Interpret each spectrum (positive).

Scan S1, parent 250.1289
56.0500 (11, C3H6N+), 71.0495 (3), 74.0605 (2), 81.0338 (7, C5H5O+), 83.0493 (5, C5H7O+), 85.0650 (2), 95.0493 (2), 99.0443 (2), 101.0600 (2), 104.0530 (18), 106.0489 (3), 107.0857 (52, C8H11+), 108.0891 (6), 109.0650 (3), 111.0444 (4, C6H7O2+), 123.0806 (2), 125.0964 (100, C8H13O+), 126.0997 (10), 137.0463 (3), 143.1071 (10, C8H15O2+), 169.0862 (3), 179.0706 (3), 191.0709 (2), 201.1238 (2), 215.0918 (27, C10H15O5+ loss of H2O + NH3), 216.0950 (4), 232.0972 (3), 232.1333 (2)
C10H20NO6+; most likely C10H19NO6 as [M+H]+. No structure assigned. Likely class: Carboxylic acids and derivatives. This scan alone may not settle the call. Eluted at 0.7 min.
Structure candidates for C10H19NO6 [M+H]+, most likely first: CC(C)C(NCC1(O)OCC(O)C1O)C(=O)O (in silico), p=12%; CC(C)C(NCC(=O)C(O)C(O)CO)C(=O)O, p=12%; O=C(O)CCCCNCC1(O)OCC(O)C1O, p=3%; other, p=73%

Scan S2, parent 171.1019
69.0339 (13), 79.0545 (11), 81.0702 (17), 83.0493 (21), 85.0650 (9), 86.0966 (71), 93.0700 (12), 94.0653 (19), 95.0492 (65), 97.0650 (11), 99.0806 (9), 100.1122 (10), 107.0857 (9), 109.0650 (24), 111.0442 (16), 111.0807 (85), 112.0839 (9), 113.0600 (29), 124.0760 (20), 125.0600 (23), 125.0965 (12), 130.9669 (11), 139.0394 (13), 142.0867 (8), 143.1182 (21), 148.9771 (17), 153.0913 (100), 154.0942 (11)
Precursor loses H2O to 153.0913, CH2O2 to 125.0965, C2H6O to 125.0600, C2H4O2 to 111.0807. Fragments with one fitting formula: 153.0913 C9H13O2+, 142.0867 C7H12NO2+, 125.0965 C8H13O+, 125.0600 C7H9O2+, 124.0760 C7H10NO+, 113.0600 C6H9O2+, 111.0807 C7H11O+, 111.0442 C6H7O2+, 109.0650 C7H9O+, 107.0857 C8H11+, 99.0806 C6H11O+, 97.0650 C6H9O+, 95.0492 C6H7O+, 94.0653 C6H8N+, 93.0700 C7H9+, 85.0650 C5H9O+, 83.0493 C5H7O+, 81.0702 C6H9+, 79.0545 C6H7+, 69.0339 C4H5O+. Eluted at 0.7 min.

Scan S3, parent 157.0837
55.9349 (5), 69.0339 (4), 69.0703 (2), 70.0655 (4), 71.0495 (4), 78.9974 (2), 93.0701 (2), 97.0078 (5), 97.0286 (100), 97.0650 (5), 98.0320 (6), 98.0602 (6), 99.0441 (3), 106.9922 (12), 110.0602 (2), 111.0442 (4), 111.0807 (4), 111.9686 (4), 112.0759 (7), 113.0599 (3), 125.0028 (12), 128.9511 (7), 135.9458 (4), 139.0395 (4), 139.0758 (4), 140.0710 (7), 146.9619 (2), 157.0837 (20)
Tentative composition C6H14NaO3+. This scan alone may not settle the call. Some main peaks are unassigned, so the spectrum may be mixed. Eluted at 0.7 min.

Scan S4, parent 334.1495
60.0450 (22, C2H6NO+), 70.0656 (7, C4H8N+), 84.0810 (11, C5H10N+), 85.0286 (43, C4H5O2+), 86.0966 (67, C5H12N+), 97.0288 (10, C5H5O2+), 99.0444 (7, C5H7O2+), 109.0288 (15, C6H5O2+), 111.0445 (23, C6H7O2+), 115.0507 (16), 123.0443 (7, C7H7O2+), 125.0239 (17, C6H5O3+), 127.0393 (100, C6H7O3+), 131.0820 (14), 132.1023 (32, C6H14NO2+), 137.0603 (19, C8H9O2+), 139.0394 (37, C7H7O3+), 145.0502 (19, C6H9O4+), 149.0601 (12, C9H9O2+), 150.0634 (7), 151.0751 (8, C9H11O2+), 155.0341 (34, C7H7O4+), 157.0611 (48), 175.0721 (24), 195.0663 (11), 201.1244 (6), 203.0670 (27), 281.1508 (15)
Tentative composition C14H24NO8+. Eluted at 0.7 min.

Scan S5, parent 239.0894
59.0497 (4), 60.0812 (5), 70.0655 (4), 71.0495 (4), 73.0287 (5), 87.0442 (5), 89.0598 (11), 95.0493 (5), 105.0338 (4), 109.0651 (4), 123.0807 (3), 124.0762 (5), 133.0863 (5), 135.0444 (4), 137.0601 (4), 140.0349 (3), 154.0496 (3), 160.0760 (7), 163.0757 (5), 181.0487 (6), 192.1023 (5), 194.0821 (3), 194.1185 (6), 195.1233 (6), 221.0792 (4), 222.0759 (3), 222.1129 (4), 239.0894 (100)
Precursor loses H2O to 221.0792. Fragments with one fitting formula: 133.0863 C6H13O3+, 123.0807 C8H11O+, 109.0651 C7H9O+, 95.0493 C6H7O+, 89.0598 C4H9O2+, 87.0442 C4H7O2+, 73.0287 C3H5O2+, 71.0495 C4H7O+, 70.0655 C4H8N+, 60.0812 C3H10N+, 59.0497 C3H7O+. Possible markers: 133.0863 (polyethylene glycol unit), 89.0598 (polyethylene glycol unit), 70.0655 (proline immonium). Eluted at 0.7 min.

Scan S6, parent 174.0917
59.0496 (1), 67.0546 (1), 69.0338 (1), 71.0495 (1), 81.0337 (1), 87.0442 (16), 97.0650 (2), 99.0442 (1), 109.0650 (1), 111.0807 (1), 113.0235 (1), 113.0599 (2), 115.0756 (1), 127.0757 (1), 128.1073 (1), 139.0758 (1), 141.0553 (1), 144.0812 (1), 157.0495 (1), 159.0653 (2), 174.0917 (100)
Ion formula C11H12NO+; adduct and structure open. This scan alone may not settle the call. Eluted at 0.7 min.

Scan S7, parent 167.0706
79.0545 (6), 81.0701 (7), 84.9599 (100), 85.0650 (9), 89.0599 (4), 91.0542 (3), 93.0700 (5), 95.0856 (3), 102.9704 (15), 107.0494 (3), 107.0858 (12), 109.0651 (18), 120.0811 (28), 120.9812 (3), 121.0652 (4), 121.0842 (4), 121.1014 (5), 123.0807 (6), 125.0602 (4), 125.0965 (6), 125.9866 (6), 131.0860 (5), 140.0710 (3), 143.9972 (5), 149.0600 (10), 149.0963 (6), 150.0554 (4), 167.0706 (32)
Fragments with one fitting formula: 123.0807 C8H11O+, 109.0651 C7H9O+, 107.0858 C8H11+, 93.0700 C7H9+, 85.0650 C5H9O+, 81.0701 C6H9+, 79.0545 C6H7+. Eluted at 0.7 min.

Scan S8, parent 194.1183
58.0656 (10, C3H8N+), 59.0496 (3, C3H7O+), 73.0287 (5, C3H5O2+), 87.0442 (33, C4H7O2+), 88.0474 (3), 89.0598 (41), 94.0653 (4, C6H8N+), 95.0605 (12), 98.0601 (3, C5H8NO+ loss of C6H8O), 107.0493 (3, C7H7O+ loss of C4H9NO), 109.9589 (4), 112.0871 (5), 133.0863 (8), 135.0444 (25, C8H7O2+ loss of C3H9N), 135.0809 (3, C9H11O+ loss of C2H5NO), 136.0761 (3, C8H10NO+ loss of C3H6O), 137.0604 (3, C8H9O2+ loss of C3H7N), 148.1122 (14, C10H14N+ loss of CH2O2), 149.0600 (4, C9H9O2+ loss of C2H7N), 149.0963 (4, C10H13O+ loss of CH3NO), 149.9615 (3), 150.0917 (4, C9H12NO+ loss of C2H4O), 152.0708 (3, C8H10NO2+ loss of C3H6), 175.0970 (3), 176.0714 (3), 176.1074 (3, C11H14NO+ loss of H2O), 178.0867 (5, C10H12NO2+ loss of CH4), 194.1181 (100, C11H16NO2+ (precursor))
Tentative composition C11H16NO2+. Eluted at 0.7 min.

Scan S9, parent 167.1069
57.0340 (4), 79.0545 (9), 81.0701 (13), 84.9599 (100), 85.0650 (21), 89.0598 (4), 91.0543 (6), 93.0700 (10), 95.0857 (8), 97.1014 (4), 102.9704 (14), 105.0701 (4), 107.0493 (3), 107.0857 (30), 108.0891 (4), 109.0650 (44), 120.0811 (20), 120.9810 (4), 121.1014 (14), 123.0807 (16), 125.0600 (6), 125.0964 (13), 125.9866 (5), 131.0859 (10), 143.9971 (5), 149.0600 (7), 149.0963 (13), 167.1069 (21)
Precursor loses H2O to 149.0963, C2H2O to 125.0964, CH2O2 to 121.1014, C2H4O2 to 107.0857. Fragments with one fitting formula: 149.0963 C10H13O+, 125.0964 C8H13O+, 125.0600 C7H9O2+, 123.0807 C8H11O+, 121.1014 C9H13+, 120.0811 C8H10N+, 109.0650 C7H9O+, 107.0857 C8H11+, 95.0857 C7H11+, 93.0700 C7H9+, 91.0543 C7H7+, 85.0650 C5H9O+, 81.0701 C6H9+, 79.0545 C6H7+. Possible markers: 120.0811 (phenylalanine immonium). Eluted at 0.8 min.

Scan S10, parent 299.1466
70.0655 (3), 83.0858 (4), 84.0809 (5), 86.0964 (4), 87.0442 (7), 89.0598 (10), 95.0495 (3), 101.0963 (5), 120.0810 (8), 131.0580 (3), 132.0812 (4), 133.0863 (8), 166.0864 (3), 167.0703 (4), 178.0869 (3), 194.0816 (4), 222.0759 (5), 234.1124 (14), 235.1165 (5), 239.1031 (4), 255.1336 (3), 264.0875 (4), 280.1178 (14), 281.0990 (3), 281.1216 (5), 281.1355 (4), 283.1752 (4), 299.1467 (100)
Precursor loses H2O to 281.1355. Fragments with one fitting formula: 133.0863 C6H13O3+, 132.0812 C9H10N+, 120.0810 C8H10N+, 101.0963 C6H13O+, 95.0495 C6H7O+, 89.0598 C4H9O2+, 87.0442 C4H7O2+, 86.0964 C5H12N+, 84.0809 C5H10N+, 83.0858 C6H11+, 70.0655 C4H8N+. Possible markers: 133.0863 (polyethylene glycol unit), 120.0810 (phenylalanine immonium), 89.0598 (polyethylene glycol unit). Eluted at 0.8 min.

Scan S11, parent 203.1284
55.0184 (19, C3H3O+), 73.0287 (7, C3H5O2+), 79.0544 (6, C6H7+), 81.0702 (10, C6H9+), 86.0966 (6), 95.0857 (16, C7H11+), 97.0649 (20, C6H9O+), 109.0650 (100, C7H9O+ loss of C3H10O3), 110.0684 (7), 113.0963 (25, C7H13O+ loss of C3H6O3), 121.0651 (13, C8H9O+ loss of C2H10O3), 123.0807 (13, C8H11O+ loss of C2H8O3), 125.0601 (10, C7H9O2+ loss of C3H10O2), 125.0964 (18, C8H13O+ loss of C2H6O3), 127.0757 (31, C7H11O2+ loss of C3H8O2), 139.0758 (10, C8H11O2+ loss of C2H8O2), 141.0915 (7, C8H13O2+ loss of C2H6O2), 143.0705 (8, C7H11O3+ loss of C3H8O), 149.0600 (11), 151.0758 (12, C9H11O2+ loss of CH8O2), 155.1069 (43, C9H15O2+ loss of CH4O2), 167.0705 (10), 167.1070 (13, C10H15O2+ loss of 2 H2O), 169.0862 (21, C9H13O3+ loss of CH6O), 174.0919 (6), 185.0815 (9), 185.1179 (7, C10H17O3+ loss of H2O), 187.0969 (8, C9H15O4+ loss of CH4)
C10H19O4+; most likely C10H18O4 as [M+H]+. No structure assigned. Eluted at 0.8 min.

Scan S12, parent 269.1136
81.0338 (5, C5H5O+), 84.0446 (4), 86.0602 (4, C4H8NO+), 87.0443 (5, C4H7O2+), 89.0598 (5, C4H9O2+), 94.0653 (4, C6H8N+), 98.0602 (16, C5H8NO+), 99.0442 (4, C5H7O2+), 109.0649 (3), 111.0444 (4), 112.0760 (4), 122.0605 (5, C7H8NO+), 123.0442 (6, C7H7O2+), 125.0603 (3), 127.0393 (15, C6H7O3+), 128.0709 (9, C6H10NO2+), 138.0553 (18, C7H8NO2+), 140.0710 (100, C7H10NO2+), 141.0746 (7), 142.0500 (3), 184.0607 (24, C8H10NO4+ loss of C4H7NO), 207.0659 (4, C11H11O4+ loss of CH6N2O), 211.1441 (11), 223.1078 (13, C11H15N2O3+ loss of CH2O2), 251.1034 (8, C12H15N2O4+ loss of H2O), 251.1392 (4), 253.0707 (4), 269.1135 (35, C12H17N2O5+ (precursor))
C12H17N2O5+; most likely C12H16N2O5 as [M+H]+. No structure assigned. Likely class: Carboxylic acids and derivatives. This scan alone may not settle the call. Eluted at 0.8 min.

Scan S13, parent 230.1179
69.0703 (1, C5H9+), 70.0655 (4, C4H8N+), 86.0966 (11), 87.0999 (1), 97.0649 (1, C6H9O+), 116.0709 (10, C5H10NO2+), 117.0741 (1), 148.0041 (1), 167.0705 (2), 215.0944 (7, C13H13NO2+•), 216.0978 (1), 230.1178 (100, C14H16NO2+ (precursor))
C14H16NO2+; most likely C14H15NO2 as [M+H]+. No structure assigned. Eluted at 0.8 min.
Structure candidates for C14H15NO2 [M+H]+, most likely first: 5-methoxy-2,3,4,10-tetrahydro-1H-acridin-9-one, COc1cccc2c(=O)c3c([nH]c12)CCCC3, p=11%; 6-methoxy-2,4-dimethyl-2,3-dihydrofuro[3,2-c]quinoline, COc1cccc2c3c(c(C)nc12)CC(C)O3, p=6%; other, p=83%

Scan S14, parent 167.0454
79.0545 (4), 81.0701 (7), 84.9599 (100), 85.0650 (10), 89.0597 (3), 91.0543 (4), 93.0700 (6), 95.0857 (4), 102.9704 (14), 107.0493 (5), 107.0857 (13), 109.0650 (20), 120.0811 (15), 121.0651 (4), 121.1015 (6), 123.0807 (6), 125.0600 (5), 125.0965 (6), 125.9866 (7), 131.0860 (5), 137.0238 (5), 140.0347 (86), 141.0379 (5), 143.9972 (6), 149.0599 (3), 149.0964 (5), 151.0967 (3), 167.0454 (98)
C7H7N2O3+; most likely C7H6N2O3 as [M+H]+. No structure assigned. Eluted at 0.8 min.

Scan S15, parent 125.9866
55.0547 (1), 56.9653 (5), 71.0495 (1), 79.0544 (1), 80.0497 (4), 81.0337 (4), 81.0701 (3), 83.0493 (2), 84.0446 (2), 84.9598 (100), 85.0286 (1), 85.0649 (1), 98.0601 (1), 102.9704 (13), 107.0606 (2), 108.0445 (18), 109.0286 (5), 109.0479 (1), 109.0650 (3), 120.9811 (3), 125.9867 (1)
Likely calcium adduct ion: CaC3H4NO2+. Eluted at 0.8 min.

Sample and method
Species: Homo sapiens
Mass spectrometer: Q Exactive
Study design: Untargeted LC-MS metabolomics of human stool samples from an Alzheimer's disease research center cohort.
Material: stool
Project: U19 Stanford ADRC Samples
Accession: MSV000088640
